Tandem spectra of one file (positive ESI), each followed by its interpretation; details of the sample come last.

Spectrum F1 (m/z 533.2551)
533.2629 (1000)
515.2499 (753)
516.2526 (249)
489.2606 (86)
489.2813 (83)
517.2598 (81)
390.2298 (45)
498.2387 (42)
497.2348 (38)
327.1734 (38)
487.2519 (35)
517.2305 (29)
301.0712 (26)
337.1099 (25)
Ranked ion formulas (unconfirmed): C30H37N4O3S+ (score 0.21, explains 87%). RT 2.1 min.

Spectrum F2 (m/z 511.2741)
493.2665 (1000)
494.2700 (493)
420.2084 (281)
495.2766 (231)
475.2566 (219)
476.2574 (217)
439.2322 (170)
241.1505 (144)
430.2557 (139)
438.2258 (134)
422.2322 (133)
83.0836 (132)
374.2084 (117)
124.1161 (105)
Neutral losses: H2O to 493.2665, 2 H2O to 475.2566, C3H9NO2 to 420.2084. Fragments with one fitting formula: 83.0836 C6H11+. Ranked ion formulas (unconfirmed): C24H39N4O8+ (score 0.19, explains 93%). RT 2.1 min.

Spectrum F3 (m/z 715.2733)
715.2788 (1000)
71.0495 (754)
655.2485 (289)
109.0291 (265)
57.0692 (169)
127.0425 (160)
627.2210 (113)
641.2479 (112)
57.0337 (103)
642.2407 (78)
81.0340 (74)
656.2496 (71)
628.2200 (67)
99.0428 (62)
Neutral losses: C2H4O2 to 655.2485. Fragments with one fitting formula: 57.0692 C4H9+, 57.0337 C3H5O+. RT 2.2 min.

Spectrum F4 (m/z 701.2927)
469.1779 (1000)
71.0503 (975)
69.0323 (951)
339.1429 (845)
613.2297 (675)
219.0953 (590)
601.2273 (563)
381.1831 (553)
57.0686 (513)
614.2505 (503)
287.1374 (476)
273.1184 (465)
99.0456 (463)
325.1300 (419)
Fragments with one fitting formula: 71.0503 C4H7O+, 57.0686 C4H9+. RT 2.2 min.

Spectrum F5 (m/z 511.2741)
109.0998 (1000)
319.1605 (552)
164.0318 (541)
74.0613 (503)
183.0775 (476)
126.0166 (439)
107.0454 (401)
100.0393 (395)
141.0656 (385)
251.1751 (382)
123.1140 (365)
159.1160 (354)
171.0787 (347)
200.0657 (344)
Fragments with one fitting formula: 100.0393 C4H6NO2+, 74.0613 C3H8NO+. RT 2.2 min.

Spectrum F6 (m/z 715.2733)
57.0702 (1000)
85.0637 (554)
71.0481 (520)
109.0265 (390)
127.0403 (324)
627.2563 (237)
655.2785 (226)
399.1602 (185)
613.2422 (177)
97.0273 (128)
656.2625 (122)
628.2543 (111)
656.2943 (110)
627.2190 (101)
Fragments with one fitting formula: 57.0702 C4H9+. RT 2.2 min.

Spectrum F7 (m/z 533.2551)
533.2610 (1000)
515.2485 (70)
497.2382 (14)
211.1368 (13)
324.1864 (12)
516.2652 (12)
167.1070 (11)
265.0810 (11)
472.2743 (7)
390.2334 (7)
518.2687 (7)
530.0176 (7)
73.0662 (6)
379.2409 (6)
Neutral losses: H2O to 515.2485, 2 H2O to 497.2382. Ranked ion formulas (unconfirmed): C30H37N4O3S+ (score 0.11, explains 73%). RT 2.2 min.

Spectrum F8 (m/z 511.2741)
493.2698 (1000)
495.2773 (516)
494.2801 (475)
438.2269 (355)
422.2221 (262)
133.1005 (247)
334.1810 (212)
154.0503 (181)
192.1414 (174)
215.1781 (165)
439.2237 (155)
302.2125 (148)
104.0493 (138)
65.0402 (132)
Fragments with one fitting formula: 104.0493 C7H6N+. RT 2.2 min.

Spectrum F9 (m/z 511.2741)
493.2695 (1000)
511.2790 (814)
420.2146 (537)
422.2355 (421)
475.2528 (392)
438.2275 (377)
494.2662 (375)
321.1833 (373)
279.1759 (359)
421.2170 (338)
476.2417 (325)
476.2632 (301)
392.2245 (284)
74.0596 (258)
Neutral losses: 2 H2O to 475.2528, C3H9NO2 to 420.2146. Fragments with one fitting formula: 74.0596 C3H8NO+. RT 2.3 min.

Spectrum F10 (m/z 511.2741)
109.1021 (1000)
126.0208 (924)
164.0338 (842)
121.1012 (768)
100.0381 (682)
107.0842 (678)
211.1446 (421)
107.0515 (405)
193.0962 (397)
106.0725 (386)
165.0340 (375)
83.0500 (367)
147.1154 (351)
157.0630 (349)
Fragments with one fitting formula: 121.1012 C9H13+, 109.1021 C8H13+. RT 2.3 min.

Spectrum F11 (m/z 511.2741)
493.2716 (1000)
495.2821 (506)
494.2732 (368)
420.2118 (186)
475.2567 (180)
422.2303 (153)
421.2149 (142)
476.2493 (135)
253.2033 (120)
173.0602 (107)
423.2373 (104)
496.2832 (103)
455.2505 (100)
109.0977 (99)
Neutral losses: 2 H2O to 475.2567, C3H9NO2 to 420.2118. RT 2.3 min.

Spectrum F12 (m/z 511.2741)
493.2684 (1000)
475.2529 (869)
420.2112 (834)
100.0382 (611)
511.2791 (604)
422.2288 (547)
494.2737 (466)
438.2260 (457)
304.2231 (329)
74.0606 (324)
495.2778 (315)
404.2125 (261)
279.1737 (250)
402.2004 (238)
Neutral losses: 2 H2O to 475.2529, C3H9NO2 to 420.2112. Fragments with one fitting formula: 74.0606 C3H8NO+. RT 2.3 min.

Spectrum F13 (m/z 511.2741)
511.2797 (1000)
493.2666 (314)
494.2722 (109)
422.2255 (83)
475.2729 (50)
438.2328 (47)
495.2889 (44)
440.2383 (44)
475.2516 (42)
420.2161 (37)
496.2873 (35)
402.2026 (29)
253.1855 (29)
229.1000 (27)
Neutral losses: H2O to 493.2666, 2 H2O to 475.2516. Ranked ion formulas (unconfirmed): C27H40N2NaO6+ (score 0.20, explains 87%). RT 2.4 min.

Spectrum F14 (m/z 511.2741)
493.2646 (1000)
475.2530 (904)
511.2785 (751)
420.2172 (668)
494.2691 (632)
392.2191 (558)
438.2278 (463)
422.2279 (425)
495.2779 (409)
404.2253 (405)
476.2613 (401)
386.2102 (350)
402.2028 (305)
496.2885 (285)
Neutral losses: H2O to 493.2646, 2 H2O to 475.2530. Ranked ion formulas (unconfirmed): C24H39N4O8+ (score 0.19, explains 89%). RT 2.4 min.

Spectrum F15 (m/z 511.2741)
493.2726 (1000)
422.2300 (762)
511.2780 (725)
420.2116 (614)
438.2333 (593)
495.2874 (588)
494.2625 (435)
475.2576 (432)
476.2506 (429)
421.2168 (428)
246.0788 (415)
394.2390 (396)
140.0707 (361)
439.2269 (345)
Neutral losses: C3H9NO2 to 420.2116. RT 2.4 min.

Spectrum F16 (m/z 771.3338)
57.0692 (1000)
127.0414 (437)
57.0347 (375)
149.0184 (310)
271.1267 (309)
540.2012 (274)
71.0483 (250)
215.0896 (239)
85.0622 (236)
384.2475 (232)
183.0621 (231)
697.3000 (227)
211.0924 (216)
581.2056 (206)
Fragments with one fitting formula: 57.0692 C4H9+, 57.0347 C3H5O+. RT 2.5 min.

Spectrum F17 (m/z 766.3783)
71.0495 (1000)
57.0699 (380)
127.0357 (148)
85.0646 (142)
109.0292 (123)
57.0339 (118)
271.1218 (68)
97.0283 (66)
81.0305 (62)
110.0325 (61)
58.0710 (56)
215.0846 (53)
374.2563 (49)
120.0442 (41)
Fragments with one fitting formula: 57.0699 C4H9+, 57.0339 C3H5O+. RT 2.5 min.

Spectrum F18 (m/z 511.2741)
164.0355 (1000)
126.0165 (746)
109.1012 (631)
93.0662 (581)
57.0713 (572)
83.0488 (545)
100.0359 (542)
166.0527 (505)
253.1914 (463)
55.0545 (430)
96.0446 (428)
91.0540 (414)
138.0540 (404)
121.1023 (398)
Fragments with one fitting formula: 121.1023 C9H13+, 109.1012 C8H13+, 91.0540 C7H7+, 57.0713 C4H9+, 55.0545 C4H7+. Possible markers: 91.0540 (benzyl or tropylium). RT 2.6 min.

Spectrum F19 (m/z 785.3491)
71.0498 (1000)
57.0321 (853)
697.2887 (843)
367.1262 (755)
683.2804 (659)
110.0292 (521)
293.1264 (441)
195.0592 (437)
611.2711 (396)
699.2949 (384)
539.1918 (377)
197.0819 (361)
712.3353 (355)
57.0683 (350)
Fragments with one fitting formula: 57.0683 C4H9+, 57.0321 C3H5O+. RT 2.6 min.

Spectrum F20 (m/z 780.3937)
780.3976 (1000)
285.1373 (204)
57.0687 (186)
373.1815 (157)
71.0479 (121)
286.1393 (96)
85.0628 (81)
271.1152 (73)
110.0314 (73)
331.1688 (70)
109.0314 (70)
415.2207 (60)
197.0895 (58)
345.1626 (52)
Fragments with one fitting formula: 57.0687 C4H9+. RT 2.6 min.

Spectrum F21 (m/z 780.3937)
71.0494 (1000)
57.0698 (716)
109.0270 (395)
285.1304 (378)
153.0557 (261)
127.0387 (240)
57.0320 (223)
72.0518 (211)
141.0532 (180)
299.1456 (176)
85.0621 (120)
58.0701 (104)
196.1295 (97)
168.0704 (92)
Fragments with one fitting formula: 57.0698 C4H9+, 57.0320 C3H5O+. RT 2.6 min.

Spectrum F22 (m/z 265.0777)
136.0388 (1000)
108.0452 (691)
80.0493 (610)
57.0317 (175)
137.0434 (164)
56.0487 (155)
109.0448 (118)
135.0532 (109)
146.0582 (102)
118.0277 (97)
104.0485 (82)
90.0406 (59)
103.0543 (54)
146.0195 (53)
Fragments with one fitting formula: 80.0493 C5H6N+, 57.0317 C3H5O+, 56.0487 C3H6N+. Ranked ion formulas (unconfirmed): C10H12F3N2O3+ (score 0.17, explains 92%). RT 2.6 min.

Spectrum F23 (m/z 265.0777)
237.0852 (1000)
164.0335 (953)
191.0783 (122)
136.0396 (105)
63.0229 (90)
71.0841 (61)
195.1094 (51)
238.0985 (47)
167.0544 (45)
Neutral losses: C2H2O3 to 191.0783. Fragments with one fitting formula: 71.0841 C5H11+, 63.0229 C5H3+. Ranked ion formulas (unconfirmed): C8H17N4O2S2+ (score 0.09, explains 89%). RT 2.6 min.

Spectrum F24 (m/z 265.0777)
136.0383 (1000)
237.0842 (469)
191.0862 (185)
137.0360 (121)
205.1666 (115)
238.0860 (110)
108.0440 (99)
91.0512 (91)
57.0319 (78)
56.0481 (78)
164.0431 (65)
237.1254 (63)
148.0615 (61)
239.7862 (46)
Neutral losses: CO to 237.0842. Fragments with one fitting formula: 57.0319 C3H5O+, 56.0481 C3H6N+. Ranked ion formulas (unconfirmed): C10H12F3N2O3+ (score 0.17, explains 72%). RT 2.6 min.

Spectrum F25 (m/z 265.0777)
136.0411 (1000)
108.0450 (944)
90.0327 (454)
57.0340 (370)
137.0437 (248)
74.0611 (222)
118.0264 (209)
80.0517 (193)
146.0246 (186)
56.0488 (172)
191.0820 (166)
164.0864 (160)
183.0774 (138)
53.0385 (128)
Fragments with one fitting formula: 57.0340 C3H5O+, 56.0488 C3H6N+, 53.0385 C4H5+. Ranked ion formulas (unconfirmed): C10H12F3N2O3+ (score 0.17, explains 88%). RT 2.6 min.

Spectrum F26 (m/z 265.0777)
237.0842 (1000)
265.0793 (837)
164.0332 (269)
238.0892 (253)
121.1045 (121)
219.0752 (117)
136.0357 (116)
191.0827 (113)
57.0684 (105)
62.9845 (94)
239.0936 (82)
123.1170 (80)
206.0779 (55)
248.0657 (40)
Neutral losses: CO to 237.0842, C5H7NO3 to 136.0357. Fragments with one fitting formula: 57.0684 C4H9+. RT 2.7 min.

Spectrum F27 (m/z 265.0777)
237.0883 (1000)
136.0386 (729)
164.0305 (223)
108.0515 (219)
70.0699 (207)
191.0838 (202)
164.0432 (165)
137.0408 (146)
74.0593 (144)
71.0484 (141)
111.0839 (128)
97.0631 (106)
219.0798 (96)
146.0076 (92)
Fragments with one fitting formula: 74.0593 C3H8NO+. RT 2.7 min.

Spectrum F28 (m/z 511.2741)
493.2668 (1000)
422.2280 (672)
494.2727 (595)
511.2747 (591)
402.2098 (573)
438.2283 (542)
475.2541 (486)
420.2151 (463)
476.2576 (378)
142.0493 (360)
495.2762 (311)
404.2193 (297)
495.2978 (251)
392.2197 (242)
Neutral losses: H2O to 493.2668, 2 H2O to 475.2541. Ranked ion formulas (unconfirmed): C24H39N4O8+ (score 0.21, explains 88%). RT 2.7 min.

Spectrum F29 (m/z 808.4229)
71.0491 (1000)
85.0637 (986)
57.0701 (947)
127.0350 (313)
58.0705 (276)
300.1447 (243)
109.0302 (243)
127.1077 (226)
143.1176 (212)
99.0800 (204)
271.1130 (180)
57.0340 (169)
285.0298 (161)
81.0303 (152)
Fragments with one fitting formula: 57.0701 C4H9+, 57.0340 C3H5O+. RT 2.7 min.

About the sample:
Species: Antarctic bacteria
Instrument: Agilent QTOF
Study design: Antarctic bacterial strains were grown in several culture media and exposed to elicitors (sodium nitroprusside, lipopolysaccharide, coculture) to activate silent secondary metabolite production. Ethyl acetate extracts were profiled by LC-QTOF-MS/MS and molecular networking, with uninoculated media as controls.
Treatment: sodium nitroprusside (SNP)
Data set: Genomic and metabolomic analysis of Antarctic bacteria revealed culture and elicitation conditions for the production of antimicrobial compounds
Tags: Metabolome, Antarctic, Bacteria
